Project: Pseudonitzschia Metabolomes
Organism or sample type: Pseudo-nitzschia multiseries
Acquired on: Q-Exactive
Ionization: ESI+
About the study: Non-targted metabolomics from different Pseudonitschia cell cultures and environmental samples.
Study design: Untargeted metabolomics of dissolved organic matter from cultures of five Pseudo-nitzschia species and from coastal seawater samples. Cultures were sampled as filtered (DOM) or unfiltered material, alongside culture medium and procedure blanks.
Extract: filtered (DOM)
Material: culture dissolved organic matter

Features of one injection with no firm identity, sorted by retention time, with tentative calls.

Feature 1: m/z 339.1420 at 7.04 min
picco 97.0651: 11 <C6H9O+> | picco 107.0855: 36 <C8H11+> | picco 109.0648: 31 <C7H9O+> | picco 111.0446: 13 <C6H7O2+> | picco 119.0855: 12 <C9H11+> | picco 121.0633: 29 <C6H10NaO+> | picco 121.1012: 24 <C9H13+> | picco 123.0421: 38 <C5H8NaO2+> | picco 123.0805: 33 <C8H11O+> | picco 133.1015: 11 <C10H13+> | picco 135.0809: 11 <C9H11O+> | picco 137.0574: 57 <C6H10NaO2+> | picco 165.0910: 12 <C10H13O2+> | picco 209.0787: 100 <C9H14NaO4+> | picco 275.1649: 27 | picco 293.1758: 15 | picco 303.1595: 25 | picco 321.1709: 48
Identity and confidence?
Ion formula probably C15H24NaO7+.

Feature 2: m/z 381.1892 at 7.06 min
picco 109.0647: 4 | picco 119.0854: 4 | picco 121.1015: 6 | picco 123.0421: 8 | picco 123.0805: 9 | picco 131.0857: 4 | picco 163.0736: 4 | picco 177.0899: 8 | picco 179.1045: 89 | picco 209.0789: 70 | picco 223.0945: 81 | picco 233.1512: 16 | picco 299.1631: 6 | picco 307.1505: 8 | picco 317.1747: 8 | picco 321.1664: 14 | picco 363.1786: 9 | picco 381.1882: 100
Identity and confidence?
Small ions: 123.0805 C8H11O+, 121.1015 C9H13+. Ranked ion formulas (unconfirmed): C18H30NaO7+ (80% of fragment height). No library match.

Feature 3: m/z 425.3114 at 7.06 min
picco 81.0703: 3 | picco 93.0695: 3 | picco 97.0645: 4 <C6H9O+> | picco 99.0806: 4 | picco 105.0696: 3 | picco 115.0752: 7 <C6H11O2+> | picco 117.0911: 100 <C6H13O2+> | picco 121.1015: 4 <C9H13+> | picco 123.0810: 4 | picco 143.1068: 7 <C8H15O2+> | picco 165.0908: 5 <C10H13O2+> | picco 175.1335: 29 <C9H19O3+> | picco 177.0909: 3 | picco 179.1062: 5 <C11H15O2+> | picco 180.1859: 3 | picco 193.0852: 3 | picco 354.0155: 4 | picco 389.1954: 5
Annotation?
[M+H]+ of C21H44O8; best candidate, uncertain: PPG (7), CC(O)COC(C)COC(C)COC(C)COC(C)COC(C)COC(C)CO.
Candidates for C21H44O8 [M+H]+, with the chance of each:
PPG (7), CC(O)COC(C)COC(C)COC(C)COC(C)COC(C)COC(C)CO: 0.65
CC(O)COCC(C)OCC(C)OCC(C)OCC(C)OCC(C)OCC(C)O: 0.07
OCCCOCCCOCCCOCCCOCCCOCCCOCCCO: 0.06
other: 0.22

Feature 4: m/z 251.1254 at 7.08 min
picco 107.0856: 16 <C8H11+> | picco 119.0859: 12 <C9H11+> | picco 121.1011: 11 <C9H13+> | picco 123.0806: 15 <C8H11O+> | picco 133.1011: 12 <C10H13+> | picco 145.1014: 15 <C11H13+> | picco 147.1168: 11 <C11H15+> | picco 149.0959: 12 <C10H13O+> | picco 163.1124: 17 <C11H15O+ (loss of CH5NaO3)> | picco 173.1324: 18 | picco 187.1483: 12 | picco 191.1064: 11 <C12H15O2+ (loss of H5NaO2)> | picco 191.1432: 23 | picco 193.0844: 12 <C9H14NaO3+ (loss of C3H6O)> | picco 205.1210: 13 <C11H18NaO2+ (loss of CH2O2)> | picco 233.1165: 24 | picco 233.1533: 22 | picco 251.1260: 100 <precursor>
Best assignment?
C12H20NaO4+; most likely C12H20O4 as [M+Na]+. No structure assigned.

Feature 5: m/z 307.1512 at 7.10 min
picco 109.0650: 9 <C7H9O+> | picco 119.0856: 4 | picco 123.0806: 12 <C8H11O+> | picco 127.0753: 5 <C7H11O2+> | picco 145.1012: 4 <C11H13+> | picco 149.0961: 4 | picco 151.0756: 100 <C9H11O2+> | picco 171.1171: 4 | picco 187.1120: 4 | picco 189.1276: 26 <C13H17O+> | picco 207.1382: 49 <C13H19O2+> | picco 213.1274: 5 <C15H17O+ (loss of H7NaO4)> | picco 231.1383: 4 <C15H19O2+ (loss of H5NaO3)> | picco 249.1484: 7 <C15H21O3+ (loss of H3NaO2)> | picco 251.1282: 5 <C14H19O4+ (loss of CH5NaO)> | picco 271.1701: 4 | picco 289.1792: 9 | picco 307.1512: 66 <precursor>
Which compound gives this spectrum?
Ion formula probably C15H24NaO5+.

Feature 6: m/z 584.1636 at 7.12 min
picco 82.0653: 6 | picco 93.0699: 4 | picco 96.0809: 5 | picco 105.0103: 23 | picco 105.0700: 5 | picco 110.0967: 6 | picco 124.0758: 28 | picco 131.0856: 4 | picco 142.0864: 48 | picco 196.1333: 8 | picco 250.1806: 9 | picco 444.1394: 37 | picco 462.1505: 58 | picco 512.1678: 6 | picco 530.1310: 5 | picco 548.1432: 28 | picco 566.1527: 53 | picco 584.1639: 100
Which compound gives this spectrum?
Precursor loses H2O to 566.1527, 2 H2O to 548.1432. Small ions: 142.0864 C7H12NO2+, 131.0856 C10H11+, 124.0758 C7H10NO+, 110.0967 C7H12N+, 105.0700 C8H9+, 96.0809 C6H10N+, 93.0699 C7H9+, 82.0653 C5H8N+. Formula: undetermined. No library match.

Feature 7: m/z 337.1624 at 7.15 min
picco 97.0286: 14 <C5H5O2+> | picco 109.0651: 3 <C7H9O+> | picco 123.0805: 5 <C8H11O+> | picco 137.0962: 3 <C9H13O+> | picco 151.0758: 13 <C9H11O2+> | picco 189.1277: 5 <C13H17O+> | picco 207.1379: 7 <C13H19O2+> | picco 217.1222: 4 <C14H17O2+> | picco 235.1331: 36 <C14H19O3+> | picco 249.1463: 24 <C13H22NaO3+ (loss of C3H4O3)> | picco 273.1485: 3 | picco 275.1629: 4 <C15H24NaO3+ (loss of CH2O3)> | picco 277.1430: 3 <C16H21O4+ (loss of H5NaO2)> | picco 291.1572: 9 <C15H24NaO4+ (loss of CH2O2)> | picco 305.1742: 6 | picco 319.1524: 10 <C16H24NaO5+ (loss of H2O)> | picco 319.1901: 3 | picco 337.1622: 100 <precursor>
Annotation?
C16H26NaO6+; most likely C16H26O6 as [M+Na]+. No structure assigned.

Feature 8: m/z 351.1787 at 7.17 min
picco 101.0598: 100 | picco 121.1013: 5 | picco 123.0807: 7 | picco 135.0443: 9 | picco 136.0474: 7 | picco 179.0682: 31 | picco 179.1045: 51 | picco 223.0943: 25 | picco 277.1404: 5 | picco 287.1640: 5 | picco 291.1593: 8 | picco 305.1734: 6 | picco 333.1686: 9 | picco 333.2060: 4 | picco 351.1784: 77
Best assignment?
Small ions: 123.0807 C8H11O+, 121.1013 C9H13+, 101.0598 C5H9O2+. Ranked ion formulas (unconfirmed): C17H28NaO6+ (83% of fragment height). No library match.

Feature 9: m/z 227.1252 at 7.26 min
picco 93.0699: 2 <C7H9+> | picco 100.1122: 15 | picco 107.0856: 4 <C8H11+> | picco 109.0650: 5 <C7H9O+> | picco 121.1012: 5 <C9H13+> | picco 123.0806: 19 <C8H11O+> | picco 133.1015: 2 <C10H13+ (loss of H7NaO4)> | picco 135.0807: 3 <C9H11O+ (loss of CH9NaO3)> | picco 149.0964: 6 <C10H13O+ (loss of H7NaO3)> | picco 151.1124: 2 <C10H15O+ (loss of H5NaO3)> | picco 163.1118: 3 | picco 167.1074: 2 <C10H15O2+ (loss of H5NaO2)> | picco 169.0862: 5 | picco 177.0912: 2 | picco 191.1064: 2 | picco 191.1432: 2 | picco 209.1649: 4 | picco 227.1258: 100 <precursor>
What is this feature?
Ion formula probably C10H20NaO4+.

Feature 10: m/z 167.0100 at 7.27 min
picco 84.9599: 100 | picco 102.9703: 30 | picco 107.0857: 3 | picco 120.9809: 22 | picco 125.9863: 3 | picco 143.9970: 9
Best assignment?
Likely calcium adduct ion: CaC3H8N2O2Na+.

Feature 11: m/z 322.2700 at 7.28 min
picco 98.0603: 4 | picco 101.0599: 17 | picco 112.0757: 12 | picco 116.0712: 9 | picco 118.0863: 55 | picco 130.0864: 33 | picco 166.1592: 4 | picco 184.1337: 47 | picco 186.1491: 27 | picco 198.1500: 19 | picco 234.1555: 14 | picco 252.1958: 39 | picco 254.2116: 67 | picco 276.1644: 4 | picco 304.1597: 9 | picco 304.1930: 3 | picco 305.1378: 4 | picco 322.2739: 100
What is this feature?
Small ions: 130.0864 C6H12NO2+, 118.0863 C5H12NO2+, 116.0712 C5H10NO2+, 112.0757 C6H10NO+, 101.0599 C5H9O2+, 98.0603 C5H8NO+. Formula: undetermined. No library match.

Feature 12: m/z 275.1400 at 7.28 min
picco 138.0548: 36 <C7H8NO2+> | picco 138.0914: 18 <C8H12NO+> | picco 140.0710: 13 <C7H10NO2+> | picco 161.0968: 4 <C11H13O+> | picco 171.1173: 4 <C13H15+> | picco 173.0962: 4 <C12H13O+> | picco 202.0863: 11 <C12H12NO2+ (loss of C3H7NO)> | picco 202.1225: 5 <C13H16NO+ (loss of C2H3NO2)> | picco 210.9512: 18 | picco 215.1069: 4 <C14H15O2+ (loss of CH4N2O)> | picco 217.1222: 13 <C14H17O2+ (loss of CH2N2O)> | picco 228.9612: 6 | picco 229.1370: 23 | picco 229.1550: 5 | picco 230.1185: 25 <C14H16NO2+ (loss of CH3NO)> | picco 247.1813: 12 | picco 257.1541: 10 | picco 258.1124: 100 <C15H16NO3+ (loss of NH3)>
Identity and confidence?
C15H19N2O3+; most likely C15H18N2O3 as [M+H]+. No structure assigned.

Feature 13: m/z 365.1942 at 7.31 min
picco 95.0855: 4 <C7H11+> | picco 109.0650: 2 <C7H9O+> | picco 123.0421: 3 <C5H8NaO2+> | picco 123.0804: 4 <C8H11O+> | picco 133.1015: 2 <C10H13+> | picco 181.0853: 4 <C10H13O3+> | picco 193.0840: 6 <C9H14NaO3+> | picco 209.0791: 6 <C9H14NaO4+> | picco 219.1365: 4 <C12H20NaO2+> | picco 259.1667: 2 <C15H24NaO2+> | picco 277.1771: 8 <C15H26NaO3+ (loss of C3H4O3)> | picco 301.1788: 2 <C17H26NaO3+ (loss of CH2O2 + H2O)> | picco 303.1913: 2 | picco 307.1503: 11 | picco 311.1630: 2 | picco 329.1745: 5 | picco 347.1840: 11 <C18H28NaO5+ (loss of H2O)> | picco 365.1942: 100 <precursor>
Identity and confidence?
Ion formula probably C18H30NaO6+.

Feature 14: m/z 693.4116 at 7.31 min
picco 107.0859: 5 <C8H11+> | picco 110.1318: 2 | picco 121.0660: 3 | picco 135.0802: 20 <C9H11O+> | picco 147.1165: 3 <C11H15+> | picco 491.1622: 3 | picco 604.3311: 3 | picco 657.3898: 6 <C40H53N2O6+ (loss of 2 H2O)> | picco 675.4011: 69 <C40H55N2O7+ (loss of H2O)> | picco 693.4122: 100 <precursor>
What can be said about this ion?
Ion formula probably C40H57N2O8+.
Candidates, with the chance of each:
CNCCNCC1=CC2CC3(O)C4(CCCC15OC(=O)C=C5C24)CCC1C2(C=O)CCC(O)C4CC5C=CCC(C)C5CC(C(O)C13O)C42O as [M+H]+: 0.17
COCCCOC1CCC2(C)C(C1)C(=O)C=C1C3(O)CCC4C(C)(O)C(O)C5OC6C(O)NC(CC6C5C)C(=O)N5CC5CC#CC12CCC43C as [M+H-H2O]+: 0.04
other: 0.79

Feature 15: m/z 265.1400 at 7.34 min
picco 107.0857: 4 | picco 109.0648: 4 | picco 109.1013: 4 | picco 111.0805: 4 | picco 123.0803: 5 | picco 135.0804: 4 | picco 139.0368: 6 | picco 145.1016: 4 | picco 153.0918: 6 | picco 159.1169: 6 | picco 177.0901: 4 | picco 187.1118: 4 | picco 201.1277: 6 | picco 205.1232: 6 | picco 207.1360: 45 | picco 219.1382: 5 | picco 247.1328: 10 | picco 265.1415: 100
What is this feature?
Small ions: 153.0918 C9H13O2+, 123.0803 C8H11O+, 111.0805 C7H11O+, 109.1013 C8H13+, 109.0648 C7H9O+, 107.0857 C8H11+. Formula: undetermined. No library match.

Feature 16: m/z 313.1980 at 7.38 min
picco 81.0702: 1 <C6H9+> | picco 93.0699: 1 <C7H9+> | picco 109.1012: 1 <C8H13+> | picco 123.0806: 1 <C8H11O+> | picco 137.0961: 1 <C9H13O+> | picco 271.1515: 10 <C12H24NaO5+ (loss of C3H6)> | picco 313.1984: 100 <precursor>
What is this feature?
Ion formula probably C15H30NaO5+. Another ion of the same compound would help confirm this.

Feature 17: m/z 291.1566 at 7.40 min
picco 79.0546: 14 <C6H7+> | picco 81.0702: 14 <C6H9+> | picco 91.0544: 15 <C7H7+> | picco 93.0700: 10 <C7H9+> | picco 99.0806: 10 <C6H11O+> | picco 105.0701: 11 <C8H9+> | picco 107.0857: 16 <C8H11+> | picco 117.0701: 11 <C9H9+> | picco 119.0859: 11 <C9H11+> | picco 129.0701: 14 <C10H9+> | picco 131.0858: 13 <C10H11+> | picco 145.0649: 11 <C10H9O+> | picco 157.1016: 16 <C12H13+> | picco 157.1225: 14 <C9H17O2+> | picco 183.1178: 10 <C14H15+> | picco 209.1324: 16 | picco 227.1434: 11 | picco 291.1566: 100 <precursor>
What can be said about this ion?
Ion formula probably C15H24NaO4+. This scan alone may not settle the call.

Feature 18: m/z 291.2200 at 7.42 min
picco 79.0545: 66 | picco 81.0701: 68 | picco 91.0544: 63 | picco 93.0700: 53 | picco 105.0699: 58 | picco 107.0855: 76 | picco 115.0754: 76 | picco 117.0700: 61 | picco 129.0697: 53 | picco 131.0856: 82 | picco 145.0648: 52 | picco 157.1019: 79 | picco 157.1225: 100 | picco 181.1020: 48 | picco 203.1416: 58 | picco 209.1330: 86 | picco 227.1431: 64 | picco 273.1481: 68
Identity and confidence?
Small ions: 91.0544 C7H7+, 81.0701 C6H9+, 79.0545 C6H7+. Possible markers: 91.0544 (benzyl or tropylium). Formula: undetermined. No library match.

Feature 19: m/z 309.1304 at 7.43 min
picco 93.0312: 4 | picco 95.0855: 4 | picco 97.0649: 5 <C6H9O+> | picco 107.0857: 4 | picco 109.0650: 5 <C7H9O+> | picco 111.0805: 4 <C7H11O+> | picco 121.0626: 75 <C6H10NaO+> | picco 121.1012: 4 <C9H13+> | picco 123.0416: 9 <C5H8NaO2+> | picco 123.0804: 9 <C8H11O+> | picco 137.0577: 17 <C6H10NaO2+> | picco 155.1075: 8 <C9H15O2+> | picco 164.0813: 32 | picco 177.0890: 9 <C9H14NaO2+> | picco 179.0682: 100 <C8H12NaO3+> | picco 196.0712: 7 | picco 291.1585: 6 | picco 309.1304: 24 <precursor>
Which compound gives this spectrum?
Ion formula probably C14H22NaO6+. This spectrum alone may not be enough to confirm it.

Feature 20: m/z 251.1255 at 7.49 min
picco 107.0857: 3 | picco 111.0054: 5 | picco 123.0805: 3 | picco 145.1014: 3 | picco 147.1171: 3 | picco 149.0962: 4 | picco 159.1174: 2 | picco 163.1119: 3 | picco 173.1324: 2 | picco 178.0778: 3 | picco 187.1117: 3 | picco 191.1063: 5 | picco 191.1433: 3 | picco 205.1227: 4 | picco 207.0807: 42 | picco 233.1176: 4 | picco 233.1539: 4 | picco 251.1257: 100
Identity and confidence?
Ion formula probably C12H20NaO4+. This scan alone may not settle the call.

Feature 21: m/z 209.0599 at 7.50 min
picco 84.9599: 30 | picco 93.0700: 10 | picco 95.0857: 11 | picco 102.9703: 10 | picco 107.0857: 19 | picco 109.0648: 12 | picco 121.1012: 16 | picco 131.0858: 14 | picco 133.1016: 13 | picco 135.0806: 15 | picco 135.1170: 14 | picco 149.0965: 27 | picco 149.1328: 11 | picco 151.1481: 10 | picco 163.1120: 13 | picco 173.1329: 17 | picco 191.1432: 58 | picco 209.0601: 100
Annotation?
Ion formula probably C14H9O2+. Much of the strong signal is not assigned to this ion.

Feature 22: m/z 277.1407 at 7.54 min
picco 84.9601: 5 | picco 105.0703: 2 <C8H9+> | picco 107.0858: 2 <C8H11+> | picco 109.0649: 7 <C7H9O+> | picco 111.0808: 2 <C7H11O+> | picco 123.0419: 4 <C5H8NaO2+> | picco 123.0809: 7 <C8H11O+> | picco 133.0649: 4 <C9H9O+> | picco 161.0957: 2 <C11H13O+> | picco 171.1171: 4 <C13H15+> | picco 212.9469: 6 | picco 217.1225: 5 <C14H17O2+ (loss of H5NaO2)> | picco 230.9569: 11 | picco 231.0613: 2 | picco 231.1379: 6 | picco 254.0771: 8 | picco 259.1341: 5 | picco 277.1414: 100 <precursor>
Annotation?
The ion is C14H22NaO4+. Another ion of the same compound would help confirm this.

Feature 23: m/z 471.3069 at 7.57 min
picco 81.0701: 6 <C6H9+> | picco 84.0810: 6 <C5H10N+> | picco 102.0915: 100 <C5H12NO+> | picco 123.1170: 14 <C9H15+> | picco 128.1072: 4 <C7H14NO+> | picco 184.1698: 5 <C11H22NO+> | picco 471.3070: 45 <precursor>
What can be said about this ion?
Ion formula probably C24H43N2O7+.

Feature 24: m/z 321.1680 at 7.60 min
picco 95.0497: 2 <C6H7O+> | picco 97.0651: 2 <C6H9O+> | picco 109.0649: 4 <C7H9O+> | picco 109.1014: 2 <C8H13+> | picco 121.1016: 2 <C9H13+> | picco 123.0806: 5 <C8H11O+> | picco 133.1015: 2 <C10H13+> | picco 145.1010: 3 <C11H13+> | picco 147.1171: 2 <C11H15+> | picco 161.0955: 2 <C11H13O+> | picco 217.1208: 2 <C12H18NaO2+> | picco 233.1531: 4 <C15H21O2+ (loss of CH5NaO3)> | picco 257.1544: 4 | picco 261.1471: 11 <C14H22NaO3+ (loss of C2H4O2)> | picco 275.1641: 5 | picco 285.1477: 2 | picco 303.1581: 9 <C16H24NaO4+ (loss of H2O)> | picco 321.1679: 100 <precursor>
Annotation?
Ion formula probably C16H26NaO5+.
Candidates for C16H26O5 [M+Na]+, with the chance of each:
Artemether, COC1OC2OC3(C)CCC4C(C)CCC(C1C)C24OO3: 0.13
other: 0.87

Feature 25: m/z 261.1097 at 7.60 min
picco 119.0857: 2 <C9H11+> | picco 127.1119: 1 <C8H15O+> | picco 128.1157: 1 | picco 135.0806: 2 <C9H11O+> | picco 145.1014: 4 <C11H13+> | picco 147.0814: 1 <C10H11O+> | picco 159.1168: 2 <C12H15+> | picco 173.0966: 2 <C12H13O+ (loss of CH5NaO3)> | picco 173.1332: 1 | picco 177.0910: 1 <C11H13O2+ (loss of C2H5NaO2)> | picco 187.1125: 2 <C13H15O+ (loss of H3NaO3)> | picco 201.1275: 3 | picco 205.0866: 2 <C12H13O3+ (loss of CH5NaO)> | picco 215.1071: 2 | picco 215.1438: 3 | picco 243.1024: 1 | picco 243.1384: 5 | picco 261.1101: 100 <precursor>
Which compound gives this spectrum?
C13H18NaO4+; most likely C13H18O4 as [M+Na]+. No structure assigned.
